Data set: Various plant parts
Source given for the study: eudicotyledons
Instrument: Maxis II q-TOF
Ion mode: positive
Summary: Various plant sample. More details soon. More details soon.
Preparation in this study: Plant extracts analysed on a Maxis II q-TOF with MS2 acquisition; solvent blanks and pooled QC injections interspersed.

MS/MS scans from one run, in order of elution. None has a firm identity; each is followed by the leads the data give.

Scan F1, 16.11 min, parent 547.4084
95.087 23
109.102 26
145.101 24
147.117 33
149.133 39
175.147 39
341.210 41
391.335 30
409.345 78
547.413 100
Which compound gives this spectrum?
Tentative formulas, best first: C32H55N2O5+ (score 0.18, explains 100%). Small ions: 109.102 C8H13+, 95.087 C7H11+.

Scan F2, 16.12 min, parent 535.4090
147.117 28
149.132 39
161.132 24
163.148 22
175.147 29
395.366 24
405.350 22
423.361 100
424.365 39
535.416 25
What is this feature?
Tentative formulas, best first: C31H55N2O5+ (score 0.17, explains 100%).

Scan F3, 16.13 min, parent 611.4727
123.117 43
161.134 65
163.147 55
177.160 44
191.180 46
395.364 43 C29H47+
409.384 73 C30H49+
423.361 100 C30H47O+
424.369 46
441.371 64 C30H49O2+
Best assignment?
Tentative composition C39H63O5+. Another ion of the same compound would help confirm this.
